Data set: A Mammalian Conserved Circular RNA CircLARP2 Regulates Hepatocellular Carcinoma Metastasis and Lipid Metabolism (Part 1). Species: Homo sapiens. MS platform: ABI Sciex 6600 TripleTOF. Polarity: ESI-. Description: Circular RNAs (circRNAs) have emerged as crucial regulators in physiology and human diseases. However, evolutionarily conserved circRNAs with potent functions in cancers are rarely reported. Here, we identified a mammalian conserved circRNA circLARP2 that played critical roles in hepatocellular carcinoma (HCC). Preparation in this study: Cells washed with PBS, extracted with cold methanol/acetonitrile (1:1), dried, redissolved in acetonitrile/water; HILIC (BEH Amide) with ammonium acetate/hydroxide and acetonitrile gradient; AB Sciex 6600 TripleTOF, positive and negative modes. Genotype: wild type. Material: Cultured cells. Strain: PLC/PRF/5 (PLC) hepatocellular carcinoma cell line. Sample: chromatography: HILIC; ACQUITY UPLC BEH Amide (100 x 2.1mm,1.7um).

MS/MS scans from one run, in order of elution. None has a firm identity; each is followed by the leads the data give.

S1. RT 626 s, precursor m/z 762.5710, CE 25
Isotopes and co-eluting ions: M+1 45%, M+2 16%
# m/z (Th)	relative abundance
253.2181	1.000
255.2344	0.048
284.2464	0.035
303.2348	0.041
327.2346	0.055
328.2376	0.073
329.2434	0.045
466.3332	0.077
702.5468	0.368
A weak lead: PC O-32:1, C40H80NO7P, [M+HCOO]-. (p = 0.70).
Annotated peaks: 253.2181 C16H29O2- | 255.2344 C16H31O2- | 303.2348 C20H31O2- | 327.2346 C22H31O2- | 466.3332 C23H49NO6P- | 702.5468 C39H77NO7P-

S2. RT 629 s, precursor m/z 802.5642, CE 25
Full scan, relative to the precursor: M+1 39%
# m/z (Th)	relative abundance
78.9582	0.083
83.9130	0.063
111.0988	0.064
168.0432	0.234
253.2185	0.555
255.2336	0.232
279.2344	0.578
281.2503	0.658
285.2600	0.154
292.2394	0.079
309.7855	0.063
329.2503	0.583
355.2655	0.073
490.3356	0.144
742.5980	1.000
Tentative composition C43H81NO10P-. (p = 0.74).
Annotated peaks: 168.0432 C4H11NO4P- | 253.2185 C16H29O2- | 255.2336 C16H31O2- | 279.2344 C18H31O2- | 281.2503 C18H33O2- | 285.2600 C21H33- | 329.2503 C22H33O2- | 355.2655 C24H35O2-

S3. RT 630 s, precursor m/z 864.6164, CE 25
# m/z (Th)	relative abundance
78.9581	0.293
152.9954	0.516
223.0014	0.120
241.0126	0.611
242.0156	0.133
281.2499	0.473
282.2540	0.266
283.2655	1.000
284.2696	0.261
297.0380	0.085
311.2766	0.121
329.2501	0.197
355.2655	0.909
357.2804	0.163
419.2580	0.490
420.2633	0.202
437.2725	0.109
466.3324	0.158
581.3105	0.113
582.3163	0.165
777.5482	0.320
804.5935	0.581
Tentative composition C49H87NO9P-. The spectrum may be mixed.
Annotated peaks: 152.9954 C3H6O5P- | 223.0014 C6H8O7P- | 241.0126 C6H10O8P- | 281.2499 C18H33O2- | 283.2655 C18H35O2- | 329.2501 C22H33O2- | 355.2655 C24H35O2- | 357.2804 C24H37O2- | 419.2580 C21H40O6P- | 437.2725 C24H40NO4P-• | 466.3324 C23H49NO6P- | 777.5482 C45H78O8P- | 804.5935 C47H83NO7P-

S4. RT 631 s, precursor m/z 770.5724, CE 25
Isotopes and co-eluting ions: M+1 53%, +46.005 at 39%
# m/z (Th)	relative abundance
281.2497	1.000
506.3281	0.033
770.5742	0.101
C43H81NO8P-; most likely C43H82NO8P as [M-H]-. No structure assigned. Class: Glycerophospholipids. (p = 0.97).
Annotated peaks: 281.2497 C18H33O2- | 770.5742 precursor
Candidates for C43H82NO8P [M-H]-, with the chance of each: PE-NMe2(18:1(11Z)/18:1(9Z)), CCCCCCC=CCCCCCCCCCC(=O)OCC(COP(=O)(O)OCCN(C)C)OC(=O)CCCCCCCC=CCCCCCCCC 11% | not listed 89%

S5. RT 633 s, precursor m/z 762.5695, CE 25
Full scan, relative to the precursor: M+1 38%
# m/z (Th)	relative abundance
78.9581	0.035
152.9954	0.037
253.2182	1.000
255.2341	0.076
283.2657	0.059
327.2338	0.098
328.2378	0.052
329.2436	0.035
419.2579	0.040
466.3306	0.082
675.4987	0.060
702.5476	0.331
A weak lead: PC O-32:1, C40H80NO7P, [M+HCOO]-. (p = 0.70).
Annotated peaks: 253.2182 C16H29O2- | 255.2341 C16H31O2- | 283.2657 C18H35O2- | 327.2338 C22H31O2- | 419.2579 C21H40O6P- | 466.3306 C23H49NO6P- | 675.4987 C37H72O8P- | 702.5476 C39H77NO7P-

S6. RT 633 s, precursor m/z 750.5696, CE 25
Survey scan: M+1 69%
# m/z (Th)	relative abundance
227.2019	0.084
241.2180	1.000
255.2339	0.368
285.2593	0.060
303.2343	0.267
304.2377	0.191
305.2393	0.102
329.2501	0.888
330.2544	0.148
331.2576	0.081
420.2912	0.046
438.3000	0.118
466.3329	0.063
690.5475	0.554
A weak lead: PC O-31:0, C39H80NO7P, [M+HCOO]-. (p = 0.53).
Annotated peaks: 227.2019 C14H27O2- | 241.2180 C15H29O2- | 255.2339 C16H31O2- | 285.2593 C21H33- | 303.2343 C20H31O2- | 329.2501 C22H33O2- | 438.3000 C21H45NO6P- | 466.3329 C23H49NO6P- | 690.5475 C38H77NO7P-

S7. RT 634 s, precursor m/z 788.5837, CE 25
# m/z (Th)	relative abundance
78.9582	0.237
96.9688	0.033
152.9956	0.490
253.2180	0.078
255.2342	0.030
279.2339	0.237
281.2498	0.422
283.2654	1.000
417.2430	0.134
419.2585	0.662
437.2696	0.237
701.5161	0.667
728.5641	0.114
Tentative composition C43H83NO9P-. Class: Glycerophospholipids. (p = 0.82) The spectrum may be mixed.
Annotated peaks: 152.9956 C3H6O5P- | 253.2180 C16H29O2- | 279.2339 C18H31O2- | 281.2498 C18H33O2- | 283.2654 C18H35O2- | 417.2430 C21H38O6P- | 419.2585 C21H40O6P- | 437.2696 C21H42O7P- | 701.5161 C39H74O8P- | 728.5641 C41H79NO7P-

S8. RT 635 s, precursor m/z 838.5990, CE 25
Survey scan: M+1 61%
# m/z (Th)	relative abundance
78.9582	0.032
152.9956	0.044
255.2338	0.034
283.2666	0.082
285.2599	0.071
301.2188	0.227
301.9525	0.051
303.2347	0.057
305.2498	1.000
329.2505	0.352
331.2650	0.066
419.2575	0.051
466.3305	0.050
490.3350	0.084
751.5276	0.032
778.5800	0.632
Probably PC O-38:5, C46H84NO7P, as [M+HCOO]-. (p = 0.75).
Annotated peaks: 152.9956 C3H6O5P- | 285.2599 C21H33- | 301.2188 C20H29O2- | 303.2347 C20H31O2- | 305.2498 C20H33O2- | 329.2505 C22H33O2- | 331.2650 C22H35O2- | 419.2575 C21H40O6P- | 466.3305 C23H49NO6P- | 778.5800 C45H81NO7P-

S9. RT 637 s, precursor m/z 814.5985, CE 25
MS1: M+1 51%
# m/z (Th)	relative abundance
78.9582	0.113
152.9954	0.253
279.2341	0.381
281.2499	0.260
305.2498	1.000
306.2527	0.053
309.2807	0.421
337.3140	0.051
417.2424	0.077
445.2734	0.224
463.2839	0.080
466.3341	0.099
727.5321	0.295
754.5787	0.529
A weak lead: PC O-36:3, C44H84NO7P, [M+HCOO]-. (p = 0.54).
Annotated peaks: 152.9954 C3H6O5P- | 279.2341 C18H31O2- | 281.2499 C18H33O2- | 305.2498 C20H33O2- | 309.2807 C20H37O2- | 417.2424 C21H38O6P- | 445.2734 C23H42O6P- | 463.2839 C23H44O7P- | 727.5321 C41H76O8P- | 754.5787 C43H81NO7P-

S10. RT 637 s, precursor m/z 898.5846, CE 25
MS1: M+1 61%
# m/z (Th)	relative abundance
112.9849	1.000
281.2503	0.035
Tentative composition C46H86NNaO12P-. This ion alone may not settle the call.

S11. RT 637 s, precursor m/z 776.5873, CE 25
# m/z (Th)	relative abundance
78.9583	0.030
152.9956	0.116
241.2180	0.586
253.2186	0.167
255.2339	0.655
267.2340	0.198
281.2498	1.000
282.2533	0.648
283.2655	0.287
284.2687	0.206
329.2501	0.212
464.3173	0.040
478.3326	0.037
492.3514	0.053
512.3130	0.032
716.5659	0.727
A weak lead: PC O-33:1, C41H82NO7P, [M+HCOO]-. A better scan would help confirm this. (p = 0.59) The spectrum may be mixed.
Annotated peaks: 152.9956 C3H6O5P- | 241.2180 C15H29O2- | 253.2186 C16H29O2- | 255.2339 C16H31O2- | 267.2340 C17H31O2- | 281.2498 C18H33O2- | 283.2655 C18H35O2- | 329.2501 C22H33O2-

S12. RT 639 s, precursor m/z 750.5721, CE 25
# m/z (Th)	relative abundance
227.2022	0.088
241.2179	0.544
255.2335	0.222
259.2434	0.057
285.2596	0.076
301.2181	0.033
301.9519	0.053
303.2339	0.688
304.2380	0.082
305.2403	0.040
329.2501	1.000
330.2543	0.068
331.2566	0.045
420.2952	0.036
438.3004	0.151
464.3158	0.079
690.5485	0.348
A weak lead: PC O-31:0, C39H80NO7P, [M+HCOO]-. (p = 0.52) The spectrum may be mixed.
Annotated peaks: 227.2022 C14H27O2- | 241.2179 C15H29O2- | 255.2335 C16H31O2- | 259.2434 C19H31- | 285.2596 C21H33- | 303.2339 C20H31O2- | 329.2501 C22H33O2- | 438.3004 C21H45NO6P- | 464.3158 C23H47NO6P- | 690.5485 C38H77NO7P-

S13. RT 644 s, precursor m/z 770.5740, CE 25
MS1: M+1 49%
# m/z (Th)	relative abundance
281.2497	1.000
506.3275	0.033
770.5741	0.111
C43H81NO8P-; most likely C43H82NO8P as [M-H]-. No structure assigned. Class: Glycerophospholipids. (p = 0.97).
Annotated peaks: 281.2497 C18H33O2- | 770.5741 precursor
Candidates for C43H82NO8P [M-H]-, with the chance of each: PE-NMe2(18:1(11Z)/18:1(9Z)), CCCCCCC=CCCCCCCCCCC(=O)OCC(COP(=O)(O)OCCN(C)C)OC(=O)CCCCCCCC=CCCCCCCCC 11% | not listed 89%

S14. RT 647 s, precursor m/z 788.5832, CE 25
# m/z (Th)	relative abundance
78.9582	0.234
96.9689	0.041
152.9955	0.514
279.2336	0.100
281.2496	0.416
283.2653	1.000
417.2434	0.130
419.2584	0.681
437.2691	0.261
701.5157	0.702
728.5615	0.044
Tentative composition C43H83NO9P-. Class: Glycerophospholipids. (p = 0.82) The spectrum may be mixed.
Annotated peaks: 152.9955 C3H6O5P- | 279.2336 C18H31O2- | 281.2496 C18H33O2- | 283.2653 C18H35O2- | 417.2434 C21H38O6P- | 419.2584 C21H40O6P- | 437.2691 C21H42O7P- | 701.5157 C39H74O8P- | 728.5615 C41H79NO7P-

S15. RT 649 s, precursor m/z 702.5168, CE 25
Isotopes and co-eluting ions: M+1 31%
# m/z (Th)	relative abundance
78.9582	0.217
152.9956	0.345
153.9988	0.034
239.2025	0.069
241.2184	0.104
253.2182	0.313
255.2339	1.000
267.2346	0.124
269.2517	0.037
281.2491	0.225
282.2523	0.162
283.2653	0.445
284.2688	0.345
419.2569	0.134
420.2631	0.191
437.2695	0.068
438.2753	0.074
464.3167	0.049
Probably PA 36:1, C39H75O8P, as [M-H]-. The selected precursor is its M+1 isotope peak. (p = 0.89)

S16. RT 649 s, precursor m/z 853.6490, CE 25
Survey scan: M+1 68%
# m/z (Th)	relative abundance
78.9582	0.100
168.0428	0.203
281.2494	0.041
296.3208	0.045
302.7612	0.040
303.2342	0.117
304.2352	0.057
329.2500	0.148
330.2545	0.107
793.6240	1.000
Probably SM 42:4;O2, C47H89N2O6P, as [M+HCOO]-. (p = 0.84).
Annotated peaks: 168.0428 C4H11NO4P- | 281.2494 C18H33O2- | 303.2342 C20H31O2- | 329.2500 C22H33O2- | 793.6240 C46H86N2O6P-

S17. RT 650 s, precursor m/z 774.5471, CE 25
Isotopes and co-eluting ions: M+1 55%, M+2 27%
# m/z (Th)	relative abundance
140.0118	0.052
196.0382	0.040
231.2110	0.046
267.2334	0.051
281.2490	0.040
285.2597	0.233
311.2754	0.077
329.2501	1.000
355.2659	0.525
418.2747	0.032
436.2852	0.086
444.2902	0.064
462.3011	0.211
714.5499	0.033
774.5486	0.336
C45H77NO7P-; most likely C45H78NO7P as [M-H]-. No structure assigned. Class: Glycerophospholipids. (p = 0.96).
Annotated peaks: 140.0118 C2H7NO4P- | 196.0382 C5H11NO5P- | 267.2334 C17H31O2- | 281.2490 C18H33O2- | 285.2597 C21H33- | 311.2754 C23H35- | 329.2501 C22H33O2- | 355.2659 C24H35O2- | 436.2852 C21H43NO6P- | 444.2902 C23H43NO5P- | 462.3011 C23H45NO6P- | 774.5486 precursor

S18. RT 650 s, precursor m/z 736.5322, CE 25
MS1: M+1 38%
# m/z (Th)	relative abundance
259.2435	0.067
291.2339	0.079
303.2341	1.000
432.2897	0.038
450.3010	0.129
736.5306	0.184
Tentative composition C42H75NO7P-.
Annotated peaks: 259.2435 C19H31- | 291.2339 C19H31O2- | 303.2341 C20H31O2- | 450.3010 C22H45NO6P- | 736.5306 precursor

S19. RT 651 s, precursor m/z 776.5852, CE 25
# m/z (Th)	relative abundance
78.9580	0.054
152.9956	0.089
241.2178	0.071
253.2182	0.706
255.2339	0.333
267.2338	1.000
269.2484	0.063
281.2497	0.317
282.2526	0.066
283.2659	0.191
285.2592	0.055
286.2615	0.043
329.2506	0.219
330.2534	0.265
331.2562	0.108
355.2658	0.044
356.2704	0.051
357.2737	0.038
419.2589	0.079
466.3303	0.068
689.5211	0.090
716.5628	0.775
A weak lead: PC O-33:1, C41H82NO7P, [M+HCOO]-. (p = 0.63) The spectrum may be mixed.
Annotated peaks: 152.9956 C3H6O5P- | 241.2178 C15H29O2- | 253.2182 C16H29O2- | 255.2339 C16H31O2- | 267.2338 C17H31O2- | 281.2497 C18H33O2- | 283.2659 C18H35O2- | 285.2592 C21H33- | 329.2506 C22H33O2- | 355.2658 C24H35O2- | 419.2589 C21H40O6P- | 716.5628 C40H79NO7P-

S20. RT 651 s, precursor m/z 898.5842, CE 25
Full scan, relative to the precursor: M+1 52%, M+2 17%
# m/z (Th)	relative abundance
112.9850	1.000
Tentative composition C46H86NNaO12P-. This ion alone may not settle the call.

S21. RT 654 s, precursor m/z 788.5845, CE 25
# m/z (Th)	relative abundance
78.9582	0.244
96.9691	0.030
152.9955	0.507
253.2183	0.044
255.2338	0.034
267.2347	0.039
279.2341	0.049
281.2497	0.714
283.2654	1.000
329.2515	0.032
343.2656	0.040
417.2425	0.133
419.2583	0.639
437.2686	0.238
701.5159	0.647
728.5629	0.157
Tentative composition C43H83NO9P-. Class: Glycerophospholipids. (p = 0.82) The spectrum may be mixed.
Annotated peaks: 152.9955 C3H6O5P- | 253.2183 C16H29O2- | 279.2341 C18H31O2- | 281.2497 C18H33O2- | 283.2654 C18H35O2- | 343.2656 C23H35O2- | 417.2425 C21H38O6P- | 419.2583 C21H40O6P- | 437.2686 C21H42O7P- | 701.5159 C39H74O8P- | 728.5629 C41H79NO7P-

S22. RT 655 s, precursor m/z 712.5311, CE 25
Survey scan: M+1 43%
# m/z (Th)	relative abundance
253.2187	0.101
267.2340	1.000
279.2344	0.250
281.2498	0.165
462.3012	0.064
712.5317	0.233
Tentative composition C40H75NO7P-.
Annotated peaks: 253.2187 C16H29O2- | 267.2340 C17H31O2- | 279.2344 C18H31O2- | 281.2498 C18H33O2- | 462.3012 C23H45NO6P- | 712.5317 precursor
